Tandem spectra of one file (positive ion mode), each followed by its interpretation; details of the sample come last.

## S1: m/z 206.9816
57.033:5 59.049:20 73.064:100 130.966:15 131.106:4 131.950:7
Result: Formula: undetermined. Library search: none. Retention 6.8 min.

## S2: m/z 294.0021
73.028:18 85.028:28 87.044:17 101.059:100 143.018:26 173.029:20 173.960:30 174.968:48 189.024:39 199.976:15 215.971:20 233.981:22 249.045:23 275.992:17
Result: Neutral losses: H2O to 275.992, C2H4O2 to 233.981. Fragments with one fitting formula: 87.044 C4H7O2+, 85.028 C4H5O2+, 73.028 C3H5O2+. Formula: undetermined. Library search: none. Retention 6.8 min.

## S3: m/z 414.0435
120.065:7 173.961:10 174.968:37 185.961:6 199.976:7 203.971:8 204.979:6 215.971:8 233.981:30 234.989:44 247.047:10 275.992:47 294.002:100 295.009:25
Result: Likely inorganic or metal-containing ion. Estimated probability 0.80. Retention 6.8 min.

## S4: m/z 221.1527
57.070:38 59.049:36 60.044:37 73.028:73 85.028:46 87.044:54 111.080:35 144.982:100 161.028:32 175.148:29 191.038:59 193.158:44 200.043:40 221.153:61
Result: Ion C14H21O2+, likely [M+H]+ of C14H20O2; structure open. Retention 6.8 min.

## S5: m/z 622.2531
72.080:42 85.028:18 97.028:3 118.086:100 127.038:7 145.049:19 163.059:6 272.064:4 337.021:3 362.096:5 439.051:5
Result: Fragments with one fitting formula: 163.059 C6H11O5+, 145.049 C6H9O4+, 127.038 C6H7O3+, 118.086 C5H12NO2+, 85.028 C4H5O2+, 72.080 C4H10N+. Formula: undetermined. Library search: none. Retention 6.8 min.

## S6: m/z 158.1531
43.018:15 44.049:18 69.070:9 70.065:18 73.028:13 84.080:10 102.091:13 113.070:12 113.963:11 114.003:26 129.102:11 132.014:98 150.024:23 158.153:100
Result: Tentative composition C9H20NO+. A better scan would help confirm this. Much of the strong signal is not assigned to this ion. Retention 6.9 min.

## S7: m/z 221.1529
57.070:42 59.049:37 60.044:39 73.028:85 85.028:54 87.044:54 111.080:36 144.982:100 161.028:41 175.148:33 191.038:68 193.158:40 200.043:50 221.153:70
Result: Ion C14H21O2+, likely [M+H]+ of C14H20O2; structure open. Retention 6.7 min.

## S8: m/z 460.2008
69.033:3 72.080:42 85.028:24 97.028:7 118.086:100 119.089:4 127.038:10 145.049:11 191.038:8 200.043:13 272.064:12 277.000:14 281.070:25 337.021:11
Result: Fragments with one fitting formula: 145.049 C6H9O4+, 127.038 C6H7O3+, 118.086 C5H12NO2+, 97.028 C5H5O2+, 85.028 C4H5O2+, 72.080 C4H10N+. Formula: undetermined. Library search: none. Retention 6.7 min.

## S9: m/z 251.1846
59.049:100[C3H7O+] 73.028:30[C3H5O2+] 73.065:33[C4H9O+] 101.059:9[C5H9O2+] 117.091:13[C6H13O2+] 131.000:11 131.106:10[C7H15O2+] 145.016:11 149.011:14 184.953:11 186.968:17 191.021:26 233.153:10 235.082:57
Result: Ion C12H27O5+, likely [M+H]+ of C12H26O5; structure open. Estimated probability 0.73. Retention 6.8 min.
Structure candidates for C12H26O5 [M+H]+, most likely first: Tetrapropylene glycol, CC(O)COC(C)COC(C)COC(C)CO (20%); CC(O)COC(C)COCC(C)OCC(C)O (4%); 3,6,9,12,15-Pentaoxaheptadecane, CCOCCOCCOCCOCCOCC (4%); not listed (72%)

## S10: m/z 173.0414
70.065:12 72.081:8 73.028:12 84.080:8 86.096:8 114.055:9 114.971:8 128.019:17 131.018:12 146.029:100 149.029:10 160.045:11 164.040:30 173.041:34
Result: Reads as magnesium adduct ion (MgC4H9N2O4+). Estimated probability 0.68. Retention 6.7 min.

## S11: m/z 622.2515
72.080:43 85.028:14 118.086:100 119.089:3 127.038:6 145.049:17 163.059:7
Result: Fragments with one fitting formula: 163.059 C6H11O5+, 145.049 C6H9O4+, 127.038 C6H7O3+, 118.086 C5H12NO2+, 85.028 C4H5O2+, 72.080 C4H10N+. Formula: undetermined. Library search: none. Retention 6.8 min.

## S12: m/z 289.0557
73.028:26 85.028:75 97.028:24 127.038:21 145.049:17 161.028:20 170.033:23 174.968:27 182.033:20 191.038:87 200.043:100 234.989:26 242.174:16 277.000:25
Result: Fragments with one fitting formula: 145.049 C6H9O4+, 127.038 C6H7O3+, 97.028 C5H5O2+, 85.028 C4H5O2+, 73.028 C3H5O2+. Formula: undetermined. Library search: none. Retention 6.8 min.

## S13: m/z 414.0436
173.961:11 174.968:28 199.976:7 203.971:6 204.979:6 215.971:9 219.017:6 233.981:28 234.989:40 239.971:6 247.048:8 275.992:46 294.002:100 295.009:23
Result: Likely inorganic or metal-containing ion. Estimated probability 0.80. Retention 6.8 min.

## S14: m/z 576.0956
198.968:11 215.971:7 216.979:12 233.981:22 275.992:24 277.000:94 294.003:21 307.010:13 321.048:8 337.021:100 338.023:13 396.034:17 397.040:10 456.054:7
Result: Neutral losses: C6H12O6 to 396.034. Formula: undetermined. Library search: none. Retention 6.8 min.

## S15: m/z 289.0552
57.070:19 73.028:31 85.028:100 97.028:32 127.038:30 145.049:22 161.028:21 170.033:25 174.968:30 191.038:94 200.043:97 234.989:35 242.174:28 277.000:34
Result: Fragments with one fitting formula: 145.049 C6H9O4+, 127.038 C6H7O3+, 97.028 C5H5O2+, 85.028 C4H5O2+, 73.028 C3H5O2+, 57.070 C4H9+. Formula: undetermined. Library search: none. Retention 6.8 min.

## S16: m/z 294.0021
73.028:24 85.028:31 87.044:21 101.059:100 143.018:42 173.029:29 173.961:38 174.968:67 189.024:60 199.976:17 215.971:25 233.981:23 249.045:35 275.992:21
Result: Neutral losses: H2O to 275.992, C2H4O2 to 233.981. Fragments with one fitting formula: 87.044 C4H7O2+, 85.028 C4H5O2+, 73.028 C3H5O2+. Formula: undetermined. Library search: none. Retention 6.8 min.

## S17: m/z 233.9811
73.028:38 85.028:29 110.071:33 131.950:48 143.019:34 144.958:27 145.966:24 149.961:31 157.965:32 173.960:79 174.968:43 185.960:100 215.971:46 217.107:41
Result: Reads as iron adduct ion (FeC6H10O6+). Estimated probability 0.80. Retention 6.7 min.

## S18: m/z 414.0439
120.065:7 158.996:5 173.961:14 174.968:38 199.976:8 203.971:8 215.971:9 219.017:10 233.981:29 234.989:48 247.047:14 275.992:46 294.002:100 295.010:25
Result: Likely inorganic or metal-containing ion. Estimated probability 0.80. Retention 6.8 min.

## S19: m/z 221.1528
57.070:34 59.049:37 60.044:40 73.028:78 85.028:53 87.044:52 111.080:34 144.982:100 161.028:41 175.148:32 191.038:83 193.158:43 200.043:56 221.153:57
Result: Ion C14H21O2+, likely [M+H]+ of C14H20O2; structure open. Retention 6.8 min.

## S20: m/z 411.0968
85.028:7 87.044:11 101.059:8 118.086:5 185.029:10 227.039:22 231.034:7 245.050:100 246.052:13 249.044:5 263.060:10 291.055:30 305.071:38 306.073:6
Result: Fragments with one fitting formula: 118.086 C5H12NO2+, 101.059 C5H9O2+, 87.044 C4H7O2+, 85.028 C4H5O2+. Candidate ion formulas, none certain: C19H20N2NaO5S+ (100% of fragment height). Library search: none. Retention 6.8 min.

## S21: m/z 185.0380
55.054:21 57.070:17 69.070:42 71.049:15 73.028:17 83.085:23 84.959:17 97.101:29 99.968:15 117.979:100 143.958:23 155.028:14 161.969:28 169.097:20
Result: Neutral losses: CH2O to 155.028. Fragments with one fitting formula: 73.028 C3H5O2+, 71.049 C4H7O+, 69.070 C5H9+, 55.054 C4H7+. Formula: undetermined. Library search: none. Retention 6.8 min.

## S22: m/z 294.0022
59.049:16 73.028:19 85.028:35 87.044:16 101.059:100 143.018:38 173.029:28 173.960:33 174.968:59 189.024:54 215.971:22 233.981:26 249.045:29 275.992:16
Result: Neutral losses: H2O to 275.992, C2H4O2 to 233.981. Fragments with one fitting formula: 87.044 C4H7O2+, 85.028 C4H5O2+, 73.028 C3H5O2+, 59.049 C3H7O+. Formula: undetermined. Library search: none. Retention 6.8 min.

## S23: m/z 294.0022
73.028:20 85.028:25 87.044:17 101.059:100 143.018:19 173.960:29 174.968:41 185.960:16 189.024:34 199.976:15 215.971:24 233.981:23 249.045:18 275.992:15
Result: Neutral losses: H2O to 275.992, C2H4O2 to 233.981. Fragments with one fitting formula: 87.044 C4H7O2+, 85.028 C4H5O2+, 73.028 C3H5O2+. Formula: undetermined. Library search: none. Retention 6.8 min.

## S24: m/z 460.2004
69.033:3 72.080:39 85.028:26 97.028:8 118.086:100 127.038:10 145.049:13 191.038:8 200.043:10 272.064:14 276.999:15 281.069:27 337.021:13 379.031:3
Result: Fragments with one fitting formula: 145.049 C6H9O4+, 127.038 C6H7O3+, 118.086 C5H12NO2+, 97.028 C5H5O2+, 85.028 C4H5O2+, 72.080 C4H10N+. Formula: undetermined. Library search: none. Retention 6.8 min.

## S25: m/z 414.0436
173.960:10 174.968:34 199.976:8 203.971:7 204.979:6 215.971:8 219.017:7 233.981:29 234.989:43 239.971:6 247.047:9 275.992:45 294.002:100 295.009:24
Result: Likely inorganic or metal-containing ion. Estimated probability 0.80. Retention 6.8 min.

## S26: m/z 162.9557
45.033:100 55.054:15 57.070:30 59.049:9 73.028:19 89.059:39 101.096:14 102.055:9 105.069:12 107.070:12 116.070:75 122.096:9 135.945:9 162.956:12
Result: Formula: undetermined. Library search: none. Retention 6.8 min.

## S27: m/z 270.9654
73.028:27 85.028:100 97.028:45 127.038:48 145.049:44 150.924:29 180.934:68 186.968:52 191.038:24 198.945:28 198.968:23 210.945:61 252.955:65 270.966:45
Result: Neutral losses: H2O to 252.955, C2H4O2 to 210.945. Formula: undetermined. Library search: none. Retention 6.9 min.

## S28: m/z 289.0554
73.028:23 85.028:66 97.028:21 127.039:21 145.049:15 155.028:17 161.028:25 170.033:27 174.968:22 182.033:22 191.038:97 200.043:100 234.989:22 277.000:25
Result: Fragments with one fitting formula: 145.049 C6H9O4+, 127.039 C6H7O3+, 97.028 C5H5O2+, 85.028 C4H5O2+, 73.028 C3H5O2+. Formula: undetermined. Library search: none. Retention 6.8 min.

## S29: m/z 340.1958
59.049:53[C3H7O+] 69.033:24[C4H5O+] 72.080:35 73.028:100[C3H5O2+] 85.028:83[C4H5O2+] 87.044:79[C4H7O2+] 97.028:25[C5H5O2+] 101.059:42[C5H9O2+] 118.086:86 127.038:33[C6H7O3+] 145.049:30[C6H9O4+] 183.050:26[C5H11O7+] 200.043:37 245.050:48
Result: Tentative composition C14H30NO8+. Estimated probability 0.84. Retention 6.7 min.

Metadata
Organism or sample type: Archangium primigenium
Instrument: Orbitrap Fusion
Method: Orbitrap Fusion
Title: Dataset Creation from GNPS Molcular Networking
